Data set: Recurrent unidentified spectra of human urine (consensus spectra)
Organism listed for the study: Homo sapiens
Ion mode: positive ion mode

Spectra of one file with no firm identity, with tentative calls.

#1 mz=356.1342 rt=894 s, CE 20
180.102   100 <C10H14NO2+>
119.086   73 <C9H11+>
91.054   20 <C7H7+>
191.071   9 <C11H11O3+>
309.901   7
193.134   5
296.046   3
180.138   3
Result: Ion C16H22NO8+, likely [M+H]+ of C16H21NO8; structure open. Confidence 0.76.
Ranked candidates for C16H21NO8 [M+H]+: CC(Cc1ccccc1)NC(=O)OC1OC(C(=O)O)C(O)C(O)C1O (in silico) 11%; not listed 89%

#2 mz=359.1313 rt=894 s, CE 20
183.099   100 <C8H16NaO3+>
359.132   38 <precursor>
329.069   15
223.027   14
221.011   13
199.021   12 <C6H8NaO6+>
137.096   11 <C9H13O+>
251.021   10
311.058   9
336.000   9
205.015   8
330.067   7
233.011   7
201.112   6 <C10H17O4+>
341.069   5
165.091   5 <C10H13O2+>
119.085   5 <C9H11+>
203.001   3
357.064   3
239.021   3
206.995   3
Result: Ion C14H24NaO9+, likely [M+Na]+ of C14H24O9; structure open. This scan alone may not settle the call. Confidence 0.92.

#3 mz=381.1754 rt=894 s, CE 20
169.122   100 <C10H17O2+>
205.085   16
141.128   10 <C9H17O+>
151.112   9 <C10H15O+>
133.101   8 <C10H13+>
187.133   8 <C10H19O3+>
136.048   7
139.067   6
177.091   5 <C11H13O2+>
205.097   5
250.046   4
205.050   4 <C11H9O4+>
335.108   4
191.107   3
303.667   3
205.120   3
Result: Ion C16H29O10+, likely [M+H]+ of C16H28O10; structure open. Confidence 0.86.

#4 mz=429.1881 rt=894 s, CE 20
429.187   100 <precursor>
288.072   77 <C11H14NO8+>
253.155   72 <C13H21N2O3+>
287.088   57 <C11H15N2O7+>
125.096   34 <C8H13O+>
253.141   29
253.087   27 <C16H13O3+>
142.123   26 <C8H16NO+>
129.066   21 <C5H9N2O2+>
305.099   20 <C11H17N2O8+>
359.029   17
225.160   14 <C12H21N2O2+>
412.160   13 <C19H26NO9+ loss of NH3>
271.166   13 <C13H23N2O4+>
84.045   12 <C4H6NO+>
141.018   12 <C6H5O4+>
253.107   9 <C13H17O5+>
130.050   8 <C5H8NO3+>
97.101   8 <C7H13+>
235.169   7 <C15H23O2+>
364.921   7
208.954   7
Result: Tentative composition C19H29N2O9+. Confidence 0.83.

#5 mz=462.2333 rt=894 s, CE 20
286.202   100 <C15H28NO4+>
462.234   91 <precursor>
203.071   13 <C12H11O3+>
286.109   11
444.122   10
227.128   8 <C12H19O4+>
286.143   6
178.228   5
286.077   5 <C8H16NO10+>
415.360   4
287.089   4
227.918   4
170.812   3
324.233   3
267.800   3
164.911   3
Result: Tentative composition C21H36NO10+. This spectrum alone may not be enough to confirm it. Confidence 0.62.

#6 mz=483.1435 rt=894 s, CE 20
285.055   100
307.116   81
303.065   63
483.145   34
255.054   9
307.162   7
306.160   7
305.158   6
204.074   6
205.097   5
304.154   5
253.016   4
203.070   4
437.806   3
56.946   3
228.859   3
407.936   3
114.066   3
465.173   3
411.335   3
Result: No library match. Tentative formulas, best first: C21H27N2O9S+ (score 0.40, explains 70%).

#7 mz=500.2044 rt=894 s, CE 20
324.172   100 <C19H22N3O2+>
500.204   62 <precursor>
98.072   5 <C4H8N3+>
333.680   4
55.062   4
395.445   4
160.028   4
232.782   4
52.013   3
Result: Composition C25H30N3O8+; not identified further. This scan alone may not settle the call. Confidence 0.91.

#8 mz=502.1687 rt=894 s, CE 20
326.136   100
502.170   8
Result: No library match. Formula: undetermined. Precursor loses C6H8O6 to 326.136.

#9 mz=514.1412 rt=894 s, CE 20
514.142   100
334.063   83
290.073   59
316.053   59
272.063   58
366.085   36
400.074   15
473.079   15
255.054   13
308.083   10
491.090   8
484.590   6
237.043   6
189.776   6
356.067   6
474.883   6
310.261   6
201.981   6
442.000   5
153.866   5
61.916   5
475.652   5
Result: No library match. Tentative formulas, best first: C26H25N3NaO5S+ (score 0.09, explains 71%).

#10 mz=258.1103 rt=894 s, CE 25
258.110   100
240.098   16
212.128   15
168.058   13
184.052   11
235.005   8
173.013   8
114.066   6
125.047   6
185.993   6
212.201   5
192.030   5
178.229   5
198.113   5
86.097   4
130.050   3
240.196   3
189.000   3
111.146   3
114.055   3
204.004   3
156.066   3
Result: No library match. Formula: undetermined. By mass alone: 156.066 C7H10NO3+, 130.050 C5H8NO3+, 114.066 C4H8N3O+, 114.055 C5H8NO2+, 86.097 C5H12N+. Commonly read as 86.097 (leucine or isoleucine immonium), though other structures fit.

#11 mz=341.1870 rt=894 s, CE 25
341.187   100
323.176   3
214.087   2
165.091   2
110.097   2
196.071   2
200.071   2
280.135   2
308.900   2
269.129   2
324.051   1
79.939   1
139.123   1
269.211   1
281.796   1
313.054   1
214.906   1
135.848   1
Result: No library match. Tentative formulas, best first: C20H25N2O3+ (score 0.65, explains 48%). If right, neutral C20H24N2O3, [M+H]+. If C20H25N2O3+: assigned ions: 323.176 C20H23N2O2+, 269.129 C16H17N2O2+, 214.087 C13H12NO2+, 200.071 C12H10NO2+, 165.091 C10H13O2+, 139.123 C8H15N2+, 110.097 C7H12N+. Precursor loses H2O to 323.176.

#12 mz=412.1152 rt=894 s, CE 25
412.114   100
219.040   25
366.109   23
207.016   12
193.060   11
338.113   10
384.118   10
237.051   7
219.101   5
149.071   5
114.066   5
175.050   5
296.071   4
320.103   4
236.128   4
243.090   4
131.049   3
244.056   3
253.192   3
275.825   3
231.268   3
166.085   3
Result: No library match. Formula: undetermined. By mass alone: 114.066 C4H8N3O+.

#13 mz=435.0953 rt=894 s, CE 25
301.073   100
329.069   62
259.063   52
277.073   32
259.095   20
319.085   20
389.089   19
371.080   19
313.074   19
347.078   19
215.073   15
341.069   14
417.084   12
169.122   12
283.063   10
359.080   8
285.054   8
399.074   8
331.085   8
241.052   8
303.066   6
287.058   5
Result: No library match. Formula: undetermined. Precursor loses H2O to 417.084, CH2O2 to 389.089, CH2O2 + H2O to 371.080, C6H8O6 to 259.063. By mass alone: 169.122 C10H17O2+.

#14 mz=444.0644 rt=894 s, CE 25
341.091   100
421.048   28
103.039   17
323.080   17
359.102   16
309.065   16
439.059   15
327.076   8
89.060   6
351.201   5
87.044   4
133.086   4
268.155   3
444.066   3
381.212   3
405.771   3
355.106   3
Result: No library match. Formula: undetermined. By mass alone: 103.039 C4H7O3+, 89.060 C4H9O2+.

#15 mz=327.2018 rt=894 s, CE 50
89.060   100 <C4H9O2+>
144.081   49
109.102   25 <C8H13+>
56.965   18
98.984   17
95.049   16 <C6H7O+>
252.910   15
91.054   14 <C7H7+>
85.028   13 <C4H5O2+>
115.054   12 <C9H7+>
173.096   12 <C12H13O+>
174.100   11
81.070   10 <C6H9+>
117.070   10 <C9H9+>
103.054   9 <C8H7+>
270.920   9
107.086   9 <C8H11+>
95.013   9 <C5H3O2+>
123.044   8 <C7H7O2+>
93.070   8 <C7H9+>
119.086   8 <C9H11+>
233.036   8
Result: Tentatively heptaethylene glycol, OCCOCCOCCOCCOCCOCCOCCO (C14H30O8, [M+H]+). Confidence 0.62.
Ranked candidates for C14H30O8 [M+H]+: heptaethylene glycol, OCCOCCOCCOCCOCCOCCOCCO 62%; not listed 38%
